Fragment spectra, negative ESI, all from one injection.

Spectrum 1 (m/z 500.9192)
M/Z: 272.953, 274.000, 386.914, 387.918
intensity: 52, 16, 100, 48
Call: Reads as inorganic or metal-containing ion. Confidence 0.80. RT 9.4 min. Energy setting: 35.

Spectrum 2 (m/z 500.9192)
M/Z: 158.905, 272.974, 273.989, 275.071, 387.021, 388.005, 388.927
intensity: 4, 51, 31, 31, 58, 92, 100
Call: Reads as inorganic or metal-containing ion. This scan alone may not settle the call. Confidence 0.78. RT 9.4 min. Energy setting: 35.

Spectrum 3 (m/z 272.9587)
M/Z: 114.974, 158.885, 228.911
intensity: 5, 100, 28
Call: Reads as inorganic or metal-containing ion. Confidence 0.65. RT 9.4 min. Energy setting: 35.

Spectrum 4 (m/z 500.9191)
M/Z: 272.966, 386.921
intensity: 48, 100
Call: Reads as inorganic or metal-containing ion. Confidence 0.80. RT 9.4 min. Energy setting: 35.

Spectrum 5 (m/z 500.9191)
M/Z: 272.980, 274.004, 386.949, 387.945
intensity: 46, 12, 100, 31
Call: Reads as copper adduct ion (CuC17H10O12S-). Confidence 0.68. RT 9.4 min. Energy setting: 35.

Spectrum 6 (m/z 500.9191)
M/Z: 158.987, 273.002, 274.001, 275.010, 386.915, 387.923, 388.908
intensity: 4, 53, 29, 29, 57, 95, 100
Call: Reads as inorganic or metal-containing ion. This scan alone may not settle the call. Confidence 0.78. RT 9.4 min. Energy setting: 35.

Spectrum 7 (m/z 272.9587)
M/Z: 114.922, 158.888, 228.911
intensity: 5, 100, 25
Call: Reads as inorganic or metal-containing ion. Confidence 0.65. RT 9.4 min. Energy setting: 35.

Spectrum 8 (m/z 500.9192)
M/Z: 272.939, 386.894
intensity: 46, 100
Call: Reads as inorganic or metal-containing ion. This scan alone may not settle the call. Confidence 0.78. RT 9.4 min. Energy setting: 35.

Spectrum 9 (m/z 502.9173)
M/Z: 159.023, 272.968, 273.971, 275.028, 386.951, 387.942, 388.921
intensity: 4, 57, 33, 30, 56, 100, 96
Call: Reads as inorganic or metal-containing ion. Confidence 0.65. RT 9.4 min. Energy setting: 35.

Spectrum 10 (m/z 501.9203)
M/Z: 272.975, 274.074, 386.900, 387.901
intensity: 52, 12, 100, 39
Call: Reads as inorganic or metal-containing ion. Confidence 0.65. RT 9.4 min. Energy setting: 35.

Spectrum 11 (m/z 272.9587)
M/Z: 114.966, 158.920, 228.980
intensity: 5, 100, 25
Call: Reads as inorganic or metal-containing ion. Confidence 0.65. RT 9.5 min. Energy setting: 35.

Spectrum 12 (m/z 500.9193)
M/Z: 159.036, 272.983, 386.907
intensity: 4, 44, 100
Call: Reads as inorganic or metal-containing ion. Confidence 0.65. RT 9.5 min. Energy setting: 35.

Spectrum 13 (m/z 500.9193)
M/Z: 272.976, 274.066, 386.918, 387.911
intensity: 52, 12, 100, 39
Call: Reads as inorganic or metal-containing ion. Confidence 0.65. RT 9.5 min. Energy setting: 35.

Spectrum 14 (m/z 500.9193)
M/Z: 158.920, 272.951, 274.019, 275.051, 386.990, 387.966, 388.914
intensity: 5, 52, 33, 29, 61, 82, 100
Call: Reads as inorganic or metal-containing ion. Confidence 0.65. RT 9.5 min. Energy setting: 35.

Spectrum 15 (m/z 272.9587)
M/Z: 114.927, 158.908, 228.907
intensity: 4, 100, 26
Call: Reads as inorganic or metal-containing ion. This scan alone may not settle the call. Confidence 0.78. RT 9.5 min. Energy setting: 35.

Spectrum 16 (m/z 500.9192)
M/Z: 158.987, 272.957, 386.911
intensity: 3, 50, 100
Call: Reads as inorganic or metal-containing ion. This scan alone may not settle the call. Confidence 0.78. RT 9.5 min. Energy setting: 35.

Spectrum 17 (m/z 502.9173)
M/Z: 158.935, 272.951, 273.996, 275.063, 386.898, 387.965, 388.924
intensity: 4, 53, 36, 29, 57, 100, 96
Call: Reads as inorganic or metal-containing ion. Confidence 0.65. RT 9.5 min. Energy setting: 35.

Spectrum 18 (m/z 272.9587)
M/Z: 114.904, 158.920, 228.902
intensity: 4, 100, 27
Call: Reads as inorganic or metal-containing ion. This scan alone may not settle the call. Confidence 0.78. RT 9.5 min. Energy setting: 35.

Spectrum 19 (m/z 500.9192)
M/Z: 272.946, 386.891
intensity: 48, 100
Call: Reads as inorganic or metal-containing ion. This scan alone may not settle the call. Confidence 0.78. RT 9.5 min. Energy setting: 35.

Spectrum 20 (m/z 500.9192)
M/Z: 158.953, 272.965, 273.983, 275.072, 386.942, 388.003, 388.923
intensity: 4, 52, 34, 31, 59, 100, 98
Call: Reads as inorganic or metal-containing ion. Confidence 0.65. RT 9.5 min. Energy setting: 35.

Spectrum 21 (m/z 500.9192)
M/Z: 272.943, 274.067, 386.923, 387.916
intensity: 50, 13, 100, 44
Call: Reads as inorganic or metal-containing ion. Confidence 0.80. RT 9.5 min. Energy setting: 35.

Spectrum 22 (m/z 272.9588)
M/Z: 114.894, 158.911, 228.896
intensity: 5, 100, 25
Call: Reads as inorganic or metal-containing ion. This scan alone may not settle the call. Confidence 0.78. RT 9.5 min. Energy setting: 35.

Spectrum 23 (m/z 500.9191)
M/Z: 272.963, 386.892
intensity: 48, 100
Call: Reads as inorganic or metal-containing ion. Confidence 0.80. RT 9.5 min. Energy setting: 35.

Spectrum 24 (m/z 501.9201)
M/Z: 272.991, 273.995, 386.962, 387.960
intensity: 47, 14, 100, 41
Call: Reads as inorganic or metal-containing ion. Confidence 0.65. RT 9.5 min. Energy setting: 35.

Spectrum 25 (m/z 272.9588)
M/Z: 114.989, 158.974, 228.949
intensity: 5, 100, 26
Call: Reads as inorganic or metal-containing ion. Confidence 0.65. RT 9.6 min. Energy setting: 35.

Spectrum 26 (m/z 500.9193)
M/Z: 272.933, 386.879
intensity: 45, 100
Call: Reads as inorganic or metal-containing ion. This scan alone may not settle the call. Confidence 0.78. RT 9.6 min. Energy setting: 35.

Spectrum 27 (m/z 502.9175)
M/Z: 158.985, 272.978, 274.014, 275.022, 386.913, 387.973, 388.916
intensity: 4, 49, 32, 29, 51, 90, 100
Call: Reads as inorganic or metal-containing ion. Confidence 0.65. RT 9.6 min. Energy setting: 35.

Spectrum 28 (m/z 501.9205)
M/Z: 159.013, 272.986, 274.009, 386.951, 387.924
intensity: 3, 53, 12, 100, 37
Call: Reads as inorganic or metal-containing ion. Confidence 0.65. RT 9.6 min. Energy setting: 35.

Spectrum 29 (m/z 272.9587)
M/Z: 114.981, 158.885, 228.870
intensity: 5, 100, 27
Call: Reads as inorganic or metal-containing ion. Confidence 0.65. RT 9.6 min. Energy setting: 35.

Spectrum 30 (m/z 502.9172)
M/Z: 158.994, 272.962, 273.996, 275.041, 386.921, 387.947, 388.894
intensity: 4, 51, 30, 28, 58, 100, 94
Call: Reads as inorganic or metal-containing ion. Confidence 0.65. RT 9.6 min. Energy setting: 35.

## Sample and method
Listed for the study as a whole: Petroselinum crispum, blank sample
MS platform: LTQ-FT (Thermo Fisher Scientific)
Run details: organism: Petroselinum crispum; tissue: root; treatment: cultivation shelf grown; cultivar: Paramount
Dataset: LC-MS analysis of parsley
Repository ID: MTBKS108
